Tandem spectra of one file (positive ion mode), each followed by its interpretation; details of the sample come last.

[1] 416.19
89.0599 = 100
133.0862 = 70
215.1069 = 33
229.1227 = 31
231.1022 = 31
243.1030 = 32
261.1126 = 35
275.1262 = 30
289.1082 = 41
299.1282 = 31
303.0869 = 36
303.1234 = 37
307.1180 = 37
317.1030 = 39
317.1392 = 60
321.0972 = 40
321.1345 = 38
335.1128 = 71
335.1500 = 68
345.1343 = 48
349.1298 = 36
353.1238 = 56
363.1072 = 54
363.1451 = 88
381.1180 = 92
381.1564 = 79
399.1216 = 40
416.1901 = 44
Low-mass fragments fit 133.0862 C6H13O3+, 89.0599 C4H9O2+. No formula scored well. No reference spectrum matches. Observed at 268 s.

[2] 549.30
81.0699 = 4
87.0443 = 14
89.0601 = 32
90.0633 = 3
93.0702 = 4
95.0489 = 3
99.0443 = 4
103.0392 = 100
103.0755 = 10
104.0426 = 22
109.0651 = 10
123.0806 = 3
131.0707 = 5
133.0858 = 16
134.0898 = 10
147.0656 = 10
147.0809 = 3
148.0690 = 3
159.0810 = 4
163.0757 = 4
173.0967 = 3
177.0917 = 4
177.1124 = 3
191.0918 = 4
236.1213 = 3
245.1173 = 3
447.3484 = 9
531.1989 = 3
Low-mass fragments fit 147.0656 C6H11O4+, 133.0858 C6H13O3+, 109.0651 C7H9O+, 103.0755 C5H11O2+, 103.0392 C4H7O3+, 89.0601 C4H9O2+, 87.0443 C4H7O2+. No formula scored well. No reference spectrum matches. Observed at 267 s.

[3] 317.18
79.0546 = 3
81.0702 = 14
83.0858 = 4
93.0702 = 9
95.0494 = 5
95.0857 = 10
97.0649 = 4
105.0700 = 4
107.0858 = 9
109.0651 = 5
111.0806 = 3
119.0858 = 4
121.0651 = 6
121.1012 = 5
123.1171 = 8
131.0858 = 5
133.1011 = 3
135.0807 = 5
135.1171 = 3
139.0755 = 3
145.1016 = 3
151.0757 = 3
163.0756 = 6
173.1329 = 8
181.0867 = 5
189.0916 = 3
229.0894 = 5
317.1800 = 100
Low-mass fragments fit 173.1329 C13H17+, 145.1016 C11H13+, 135.1171 C10H15+, 131.0858 C10H11+, 123.1171 C9H15+, 121.1012 C9H13+, 119.0858 C9H11+, 111.0806 C7H11O+, 109.0651 C7H9O+, 107.0858 C8H11+, 105.0700 C8H9+, 97.0649 C6H9O+, 95.0857 C7H11+, 95.0494 C6H7O+, 93.0702 C7H9+, 83.0858 C6H11+, 81.0702 C6H9+, 79.0546 C6H7+. No formula scored well. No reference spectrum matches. Observed at 267 s.

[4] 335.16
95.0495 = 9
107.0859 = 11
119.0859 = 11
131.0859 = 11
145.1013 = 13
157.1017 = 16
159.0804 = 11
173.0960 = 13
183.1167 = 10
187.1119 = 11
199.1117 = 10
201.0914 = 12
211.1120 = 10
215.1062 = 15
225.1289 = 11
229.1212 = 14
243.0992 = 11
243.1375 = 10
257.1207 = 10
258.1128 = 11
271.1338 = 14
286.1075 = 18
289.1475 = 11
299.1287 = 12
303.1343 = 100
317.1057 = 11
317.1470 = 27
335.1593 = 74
Likely calcium adduct ion: CaC17H29NOS+. (p = 0.65). Observed at 271 s.

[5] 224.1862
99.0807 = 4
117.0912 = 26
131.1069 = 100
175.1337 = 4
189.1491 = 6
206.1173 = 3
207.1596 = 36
No formula scored well. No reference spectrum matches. Observed at 270 s.

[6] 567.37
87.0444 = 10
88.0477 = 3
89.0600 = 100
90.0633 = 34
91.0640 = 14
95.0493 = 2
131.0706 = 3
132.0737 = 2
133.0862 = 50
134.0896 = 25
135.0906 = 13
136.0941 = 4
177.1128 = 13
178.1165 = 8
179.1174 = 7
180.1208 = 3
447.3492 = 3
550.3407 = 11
Low-mass fragments fit 133.0862 C6H13O3+, 89.0600 C4H9O2+, 87.0444 C4H7O2+. No formula scored well. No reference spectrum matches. Observed at 266 s.

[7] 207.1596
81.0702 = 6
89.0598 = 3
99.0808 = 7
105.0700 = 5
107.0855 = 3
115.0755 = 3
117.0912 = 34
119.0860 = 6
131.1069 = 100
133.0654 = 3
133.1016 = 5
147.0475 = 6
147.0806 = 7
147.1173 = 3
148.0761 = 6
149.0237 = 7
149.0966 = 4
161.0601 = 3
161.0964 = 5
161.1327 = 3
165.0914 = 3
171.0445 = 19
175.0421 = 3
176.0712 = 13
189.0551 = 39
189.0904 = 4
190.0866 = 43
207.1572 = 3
Low-mass fragments fit 131.1069 C7H15O2+, 117.0912 C6H13O2+. No formula scored well. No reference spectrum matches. Observed at 270 s.

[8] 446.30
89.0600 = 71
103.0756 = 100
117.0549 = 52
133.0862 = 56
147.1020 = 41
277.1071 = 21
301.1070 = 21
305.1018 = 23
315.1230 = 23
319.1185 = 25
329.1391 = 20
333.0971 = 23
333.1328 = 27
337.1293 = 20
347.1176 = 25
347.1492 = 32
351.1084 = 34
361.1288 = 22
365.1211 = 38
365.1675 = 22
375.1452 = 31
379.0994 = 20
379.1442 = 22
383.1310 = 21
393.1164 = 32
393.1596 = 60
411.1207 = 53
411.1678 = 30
Low-mass fragments fit 147.1020 C7H15O3+, 133.0862 C6H13O3+, 117.0549 C5H9O3+, 103.0756 C5H11O2+, 89.0600 C4H9O2+. No formula scored well. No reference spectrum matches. Observed at 268 s.

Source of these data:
Source given for the study: environmental samples
Acquired on: Q Exactive
Preparation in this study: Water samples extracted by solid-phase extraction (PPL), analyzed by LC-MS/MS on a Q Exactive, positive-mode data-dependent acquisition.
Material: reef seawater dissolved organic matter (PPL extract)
Setting: coral reef, Moorea
Extract: solid-phase extraction (PPL)
Dataset: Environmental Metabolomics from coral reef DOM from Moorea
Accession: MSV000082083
